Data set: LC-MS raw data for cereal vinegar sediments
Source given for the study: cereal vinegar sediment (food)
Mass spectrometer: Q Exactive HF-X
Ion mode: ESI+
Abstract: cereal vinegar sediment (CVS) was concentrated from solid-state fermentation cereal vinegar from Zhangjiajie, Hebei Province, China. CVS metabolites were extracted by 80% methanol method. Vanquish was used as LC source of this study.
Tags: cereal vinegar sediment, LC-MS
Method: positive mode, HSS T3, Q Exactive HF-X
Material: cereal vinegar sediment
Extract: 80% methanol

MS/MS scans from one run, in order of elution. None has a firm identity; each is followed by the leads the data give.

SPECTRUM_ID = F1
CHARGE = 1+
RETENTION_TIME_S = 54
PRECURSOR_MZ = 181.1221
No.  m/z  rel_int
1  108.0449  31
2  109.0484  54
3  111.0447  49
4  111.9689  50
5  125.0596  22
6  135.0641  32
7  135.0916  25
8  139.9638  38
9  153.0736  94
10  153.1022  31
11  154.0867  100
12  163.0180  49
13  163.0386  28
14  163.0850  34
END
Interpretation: Neutral losses: C4H8 to 125.0596. By mass alone: 111.0447 C6H7O2+, 108.0449 C6H6NO+. Formula: undetermined. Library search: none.

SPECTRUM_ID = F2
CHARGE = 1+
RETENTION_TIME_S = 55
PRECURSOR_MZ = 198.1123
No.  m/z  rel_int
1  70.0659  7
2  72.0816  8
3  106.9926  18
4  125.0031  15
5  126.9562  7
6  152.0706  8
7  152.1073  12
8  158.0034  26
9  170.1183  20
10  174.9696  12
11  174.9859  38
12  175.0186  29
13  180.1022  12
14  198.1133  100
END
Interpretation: Ion formula probably C10H16NO3+.

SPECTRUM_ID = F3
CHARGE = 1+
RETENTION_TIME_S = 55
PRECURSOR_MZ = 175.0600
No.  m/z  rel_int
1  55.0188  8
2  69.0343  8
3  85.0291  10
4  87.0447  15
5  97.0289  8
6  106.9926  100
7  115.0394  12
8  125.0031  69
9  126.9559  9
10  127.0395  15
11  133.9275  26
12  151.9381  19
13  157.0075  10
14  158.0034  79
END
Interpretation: Likely formula C7H10O5 ([M+H]+, ion C7H11O5+). Much of the strong signal is not assigned to this ion.

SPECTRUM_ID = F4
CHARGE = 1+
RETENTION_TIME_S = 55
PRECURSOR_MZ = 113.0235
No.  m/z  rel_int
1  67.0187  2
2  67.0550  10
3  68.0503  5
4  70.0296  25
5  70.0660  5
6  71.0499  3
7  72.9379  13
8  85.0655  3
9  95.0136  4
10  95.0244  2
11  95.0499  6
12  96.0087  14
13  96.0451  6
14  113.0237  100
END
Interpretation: Neutral losses: H2O to 95.0136. By mass alone: 95.0136 C5H3O2+, 67.0187 C4H3O+. Formula: undetermined. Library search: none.

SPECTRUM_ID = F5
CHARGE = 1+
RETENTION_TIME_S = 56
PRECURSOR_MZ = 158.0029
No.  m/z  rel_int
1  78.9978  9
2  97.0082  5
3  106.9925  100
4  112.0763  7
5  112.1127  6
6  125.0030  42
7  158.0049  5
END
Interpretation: Formula: undetermined. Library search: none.

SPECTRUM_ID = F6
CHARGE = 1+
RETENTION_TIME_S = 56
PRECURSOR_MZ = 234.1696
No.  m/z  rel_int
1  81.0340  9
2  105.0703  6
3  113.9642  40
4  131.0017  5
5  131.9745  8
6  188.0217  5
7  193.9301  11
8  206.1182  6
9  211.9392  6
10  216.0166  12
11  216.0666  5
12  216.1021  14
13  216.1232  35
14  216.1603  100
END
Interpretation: Likely formula C11H23NO4 ([M+H]+, ion C11H24NO4+).

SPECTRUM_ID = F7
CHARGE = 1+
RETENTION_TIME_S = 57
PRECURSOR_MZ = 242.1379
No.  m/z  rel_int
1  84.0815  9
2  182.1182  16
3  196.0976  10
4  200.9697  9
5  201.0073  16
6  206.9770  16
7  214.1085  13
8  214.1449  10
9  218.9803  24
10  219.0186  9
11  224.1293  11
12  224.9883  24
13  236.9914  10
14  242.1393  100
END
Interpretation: Neutral losses: H2O to 224.1293, CO to 214.1449, C2H4 to 214.1085, C2H4O2 to 182.1182. By mass alone: 84.0815 C5H10N+. Often a marker: 84.0815 (lysine or pipecolate immonium); isomers are possible. Formula: undetermined. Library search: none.

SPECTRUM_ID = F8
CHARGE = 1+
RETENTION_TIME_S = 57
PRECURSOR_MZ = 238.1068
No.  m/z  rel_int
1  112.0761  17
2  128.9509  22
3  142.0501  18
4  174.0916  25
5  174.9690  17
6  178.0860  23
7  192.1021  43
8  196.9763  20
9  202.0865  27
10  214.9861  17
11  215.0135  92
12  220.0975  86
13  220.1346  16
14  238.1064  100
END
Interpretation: Neutral losses: H2O to 220.0975, 2 H2O to 202.0865, CH2O2 to 192.1021, CH2O2 + H2O to 174.0916. By mass alone: 142.0501 C6H8NO3+, 112.0761 C6H10NO+. Formula: undetermined. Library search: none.
